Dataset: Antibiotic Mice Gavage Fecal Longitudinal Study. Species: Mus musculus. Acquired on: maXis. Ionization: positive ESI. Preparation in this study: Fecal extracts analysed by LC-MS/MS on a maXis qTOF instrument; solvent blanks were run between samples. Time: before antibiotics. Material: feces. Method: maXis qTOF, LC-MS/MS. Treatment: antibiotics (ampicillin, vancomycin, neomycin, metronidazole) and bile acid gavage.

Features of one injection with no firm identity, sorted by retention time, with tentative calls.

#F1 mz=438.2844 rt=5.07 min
429.2314:9 379.2182:11 277.1781:59 259.1700:7[C17H23O2+] 249.1822:34 203.1437:11[C14H19O+] 189.1284:9 163.0747:7[C10H11O2+] 161.0933:9 159.1110:9 149.0600:12[C9H9O2+] 144.1001:17 124.0456:9 123.0442:100[C7H7O2+] 119.0892:13 93.0667:8 91.0554:14 85.0288:32[C4H5O2+]
ID: Best ion formula, uncertain: C24H40NO6+. (p = 0.55)

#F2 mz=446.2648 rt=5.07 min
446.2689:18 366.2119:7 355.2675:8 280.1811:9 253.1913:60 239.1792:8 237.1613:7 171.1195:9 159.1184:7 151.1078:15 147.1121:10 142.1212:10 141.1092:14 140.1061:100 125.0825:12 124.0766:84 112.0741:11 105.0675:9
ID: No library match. No confident formula. Fragments with one fitting formula: 151.1078 C5H15N2O3+, 147.1121 C6H15N2O2+.

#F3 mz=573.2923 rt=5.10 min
311.1579:19 284.1693:18 283.1647:100[C14H23N2O4+] 263.1403:15[C17H17N3+•] 172.0986:16[C11H12N2+•] 171.0885:5 170.0811:21[C8H12NO3+] 154.0507:6[C7H8NO3+] 120.0818:8 116.0686:11 86.0953:4
ID: Best ion formula, uncertain: C29H41N4O8+. A better scan would help confirm this. (p = 0.77)

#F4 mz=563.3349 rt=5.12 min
563.3342:79 561.3275:17 439.3237:16[C26H47O3S+] 438.3243:100[C22H48NO5S+] 437.3449:17[C23H49O7+] 379.2455:17[C17H35N2O7+] 277.2182:48[C15H33O2S+] 276.2325:16[C18H30NO+] 187.1444:41[C9H19N2O2+] 183.1487:18[C10H19N2O+] 144.1024:37[C7H14NO2+] 139.1181:17 136.0745:26 135.1174:20[C10H15+] 126.0209:29 121.1042:15 109.1025:15 85.0293:62[C4H5O2+]
ID: Best ion formula, uncertain: C27H51N2O8S+. A better scan would help confirm this. (p = 0.70).
Ranked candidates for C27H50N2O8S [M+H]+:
- C[N+](C)(C)CC(CC(=O)[O-])OC(=O)CCCCCCCC=CCCCCCCCC(=O)NCCS(=O)(=O)O (in silico) 11%
- other 89%

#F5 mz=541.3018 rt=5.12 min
457.3055:10[C27H41N2O4+ (loss of C2N2O2)] 439.2948:9[C27H39N2O3+] 426.2437:8 342.2377:6[C17H32N3O4+] 313.1457:7 285.1657:6 279.1690:24[C15H23N2O3+] 263.1385:10[C14H19N2O3+] 252.1788:13 251.1749:100[C14H23N2O2+] 235.1448:6[C13H19N2O2+] 207.1482:12[C12H19N2O+] 140.1059:14 139.0945:6 138.0913:54[C8H12NO+] 121.0821:6 120.0795:20 116.0699:9[C5H10NO2+]
ID: Best ion formula, uncertain: C29H41N4O6+. A better scan would help confirm this. (p = 0.73)

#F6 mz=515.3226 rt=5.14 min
287.1725:19 260.1840:25 259.1799:100[C16H23N2O+] 229.1507:7 189.1234:4[C8H17N2O3+] 188.0728:5 161.1328:5[C12H17+] 149.0992:4 146.0947:15 144.0782:5 117.0738:5 116.0710:11[C5H10NO2+] 113.1162:6 112.1106:26
ID: Likely formula C28H42N4O5 ([M+H]+, ion C28H43N4O5+). Class: Carboxylic acids and derivatives. (p = 0.81)

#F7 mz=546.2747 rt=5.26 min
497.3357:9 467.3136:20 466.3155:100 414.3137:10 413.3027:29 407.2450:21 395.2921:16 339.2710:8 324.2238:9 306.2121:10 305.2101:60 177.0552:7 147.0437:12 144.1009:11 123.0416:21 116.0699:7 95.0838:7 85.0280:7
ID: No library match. No confident formula. Fragments with one fitting formula: 116.0699 C5H10NO2+, 85.0280 C4H5O2+.

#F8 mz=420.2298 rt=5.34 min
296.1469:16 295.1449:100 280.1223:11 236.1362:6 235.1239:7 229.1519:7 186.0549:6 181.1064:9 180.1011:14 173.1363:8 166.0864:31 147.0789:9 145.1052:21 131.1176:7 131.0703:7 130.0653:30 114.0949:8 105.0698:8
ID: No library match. No confident formula. Fragments with one fitting formula: 130.0653 C9H8N+, 105.0698 C8H9+. Possible markers: 130.0653 (indole methylene).

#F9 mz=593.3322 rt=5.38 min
591.3185:4 344.1703:12[C14H24N4O6+•] 343.1680:14[C24H23O2+] 304.1699:5 303.1683:24 181.1054:14 180.1015:100[C10H14NO2+] 124.0781:5
ID: [M+H]+ of C33H44N4O6; best candidate, uncertain: Urobilinogen, CCC1=C(C)C(Cc2[nH]c(Cc3[nH]c(CC4NC(=O)C(C)=C4CC)c(C)c3CCC(=O)O)c(CCC(=O)O)c2C)NC1=O. Class: Tetrapyrroles and derivatives. (p = 0.61).
Ranked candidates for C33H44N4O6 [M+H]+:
- Urobilinogen, CCC1=C(C)C(Cc2[nH]c(Cc3[nH]c(CC4NC(=O)C(C)=C4CC)c(C)c3CCC(=O)O)c(CCC(=O)O)c2C)NC1=O 61%
- CCC1=C(C)C(Cc2[nH]c(Cc3[nH]c(CC4NC(=O)C(CC)=C4C)c(C)c3CCC(=O)O)c(CCC(=O)O)c2C)NC1=O 6%
- other 33%

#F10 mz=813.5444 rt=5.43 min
406.2627:8 389.2642:12 374.2818:9 373.2727:56[C24H37O3+] 371.2606:5 356.2625:14 355.2623:100[C24H35O2+] 353.2438:6 126.0222:5
ID: Best ion formula, uncertain: C48H77O10+. A better scan would help confirm this. (p = 0.79)

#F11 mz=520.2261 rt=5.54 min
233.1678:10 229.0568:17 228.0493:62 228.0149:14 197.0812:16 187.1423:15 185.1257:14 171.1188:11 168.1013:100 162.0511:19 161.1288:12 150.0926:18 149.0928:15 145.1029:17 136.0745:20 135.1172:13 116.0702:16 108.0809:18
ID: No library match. No confident formula. Fragments with one fitting formula: 135.1172 C10H15+, 116.0702 C5H10NO2+, 108.0809 C7H10N+.

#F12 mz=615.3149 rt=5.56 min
615.3137:23[precursor] 490.2269:9 366.1591:5 326.1579:9 325.1527:60 314.1554:23 313.1513:100 313.0941:6 281.1502:4 208.0621:7 203.0853:6 202.0833:63[C10H13NNaO2+] 180.1032:7 162.0555:7[C9H8NO2+] 146.0605:5[C9H8NO+]
ID: [M+Na]+ of C33H44N4O6, probably Urobilinogen, CCC1=C(C)C(Cc2[nH]c(Cc3[nH]c(CC4NC(=O)C(C)=C4CC)c(C)c3CCC(=O)O)c(CCC(=O)O)c2C)NC1=O. Class: Tetrapyrroles and derivatives. (p = 0.70).
Ranked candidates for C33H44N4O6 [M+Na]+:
- Urobilinogen, CCC1=C(C)C(Cc2[nH]c(Cc3[nH]c(CC4NC(=O)C(C)=C4CC)c(C)c3CCC(=O)O)c(CCC(=O)O)c2C)NC1=O 70%
- CCC1=C(C)C(Cc2[nH]c(Cc3[nH]c(CC4NC(=O)C(CC)=C4C)c(C)c3CCC(=O)O)c(CCC(=O)O)c2C)NC1=O 8%
- other 22%

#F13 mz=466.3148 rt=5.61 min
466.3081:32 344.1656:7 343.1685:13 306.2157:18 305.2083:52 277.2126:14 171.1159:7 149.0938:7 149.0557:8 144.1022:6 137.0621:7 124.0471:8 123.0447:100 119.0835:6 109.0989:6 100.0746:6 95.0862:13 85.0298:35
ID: Best ion formula, uncertain: C26H44NO6+.

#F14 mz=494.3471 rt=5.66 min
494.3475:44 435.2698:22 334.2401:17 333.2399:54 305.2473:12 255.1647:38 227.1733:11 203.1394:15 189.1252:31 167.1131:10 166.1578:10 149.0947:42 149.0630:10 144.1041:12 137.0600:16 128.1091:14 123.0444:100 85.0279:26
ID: Best ion formula, uncertain: C28H48NO6+. A better scan would help confirm this.

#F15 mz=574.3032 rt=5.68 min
495.3516:35 495.3083:4 494.3496:100[C28H48NO6+ (loss of SO3)] 494.2973:9 494.2649:4 436.2734:5[C21H42NO6S+] 435.2702:8 399.2479:5 334.2461:17 333.2405:71[C21H33O3+] 306.2442:6 305.2450:7 234.1671:4 144.1021:9[C7H14NO2+] 131.0894:4[C7H15S+] 123.0437:24[C7H7O2+] 121.1037:5 85.0280:15[C4H5O2+]
ID: Likely formula C28H47NO9S ([M+H]+, ion C28H48NO9S+). (p = 0.89).
Ranked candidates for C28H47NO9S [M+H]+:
- C[N+](C)(C)CC(CC(=O)[O-])OC(=O)CCCCCCCCCCCCCCc1cc(O)cc(OS(=O)(=O)O)c1 (in silico) 21%
- other 79%

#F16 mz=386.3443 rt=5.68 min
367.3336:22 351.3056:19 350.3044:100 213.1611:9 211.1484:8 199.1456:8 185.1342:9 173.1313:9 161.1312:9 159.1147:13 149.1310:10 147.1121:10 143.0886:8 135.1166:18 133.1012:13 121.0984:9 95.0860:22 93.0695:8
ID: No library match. No confident formula. Fragments with one fitting formula: 147.1121 C6H15N2O2+, 135.1166 C10H15+, 133.1012 C10H13+, 95.0860 C7H11+, 93.0695 C7H9+.

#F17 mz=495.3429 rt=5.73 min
495.3368:13[precursor] 477.3261:20 449.3409:11 443.3262:12 432.3077:12 414.2964:10 333.2426:12[C21H33O3+] 320.2193:20 305.2542:9 261.1486:10[C16H21O3+] 256.1761:12 255.1695:100[C13H23N2O3+] 210.1496:23[C12H20NO2+] 192.1356:10 189.1305:20 183.1858:30[C11H23N2+] 166.1590:11[C11H20N+] 128.0728:12
ID: Best ion formula, uncertain: C27H47N2O6+. (p = 0.83)

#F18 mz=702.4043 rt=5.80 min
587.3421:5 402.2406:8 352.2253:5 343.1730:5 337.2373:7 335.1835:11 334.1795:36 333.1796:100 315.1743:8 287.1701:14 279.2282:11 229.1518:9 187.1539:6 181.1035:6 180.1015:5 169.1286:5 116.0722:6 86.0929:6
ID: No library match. No confident formula.

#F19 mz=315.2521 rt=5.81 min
231.0355:11 145.1012:31[C11H13+] 139.1122:21[C9H15O+] 135.1164:19[C10H15+] 133.1028:29 123.0836:19 121.1000:30 119.0866:20 117.0691:11[C9H9+] 109.0993:48 107.0859:28[C8H11+] 105.0690:27[C8H9+] 97.0637:14 95.0855:100[C7H11+] 93.0690:46[C7H9+] 91.0529:44 81.0702:39[C6H9+] 79.0539:12[C6H7+]
ID: Likely formula C18H34O4 ([M+H]+, ion C18H35O4+). (p = 0.87)

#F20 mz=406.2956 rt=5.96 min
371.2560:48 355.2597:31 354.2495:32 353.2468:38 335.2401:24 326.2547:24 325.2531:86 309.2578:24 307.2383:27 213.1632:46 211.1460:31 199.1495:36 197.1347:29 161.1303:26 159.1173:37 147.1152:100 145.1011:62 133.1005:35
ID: Composition C24H40NO4+; not identified further. A better scan would help confirm this.

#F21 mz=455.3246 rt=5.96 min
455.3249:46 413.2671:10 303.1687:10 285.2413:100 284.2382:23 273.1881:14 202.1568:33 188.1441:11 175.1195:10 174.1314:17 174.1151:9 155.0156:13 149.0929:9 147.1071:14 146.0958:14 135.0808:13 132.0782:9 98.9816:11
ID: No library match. Tentative formulas, best first: C28H43N2O3+ 0.13. Fragments with one fitting formula: 146.0958 C10H12N+, 135.0808 C9H11O+.

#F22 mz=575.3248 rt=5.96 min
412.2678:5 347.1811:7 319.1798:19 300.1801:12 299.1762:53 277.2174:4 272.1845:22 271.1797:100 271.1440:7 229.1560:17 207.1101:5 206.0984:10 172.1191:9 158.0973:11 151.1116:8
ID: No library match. No confident formula. Fragments with one fitting formula: 172.1191 C6H14N5O+, 151.1116 C10H15O+.

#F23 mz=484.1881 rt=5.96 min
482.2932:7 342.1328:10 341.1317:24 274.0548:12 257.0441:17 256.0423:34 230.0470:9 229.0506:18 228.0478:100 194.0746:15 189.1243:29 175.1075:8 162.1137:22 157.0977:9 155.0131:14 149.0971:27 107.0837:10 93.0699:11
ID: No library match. No confident formula. Fragments with one fitting formula: 93.0699 C7H9+.

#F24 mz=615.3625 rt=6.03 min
356.2657:15 355.2630:51[C24H35O2+] 247.1685:5[C16H23O2+] 209.0625:12 208.0595:100[C10H10NO4+] 191.0529:5 190.0511:43 163.0607:6 162.0555:28[C9H8NO2+] 146.0602:32[C9H8NO+]
ID: Best ion formula, uncertain: C34H51N2O8+. Class: Steroids and steroid derivatives. (p = 0.65)

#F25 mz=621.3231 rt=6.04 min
558.0134:12 541.0073:9 540.0078:53 477.9902:19 475.9925:8 455.9918:14 415.9769:9 414.2739:6 413.9817:5 413.2656:20[C24H38NaO4+] 393.9683:12 351.9584:5 331.9481:6 289.9388:5 231.0410:17 230.0425:100[C9H10O7+•]
ID: Best ion formula, uncertain: C31H50NaO11+. (p = 0.57)
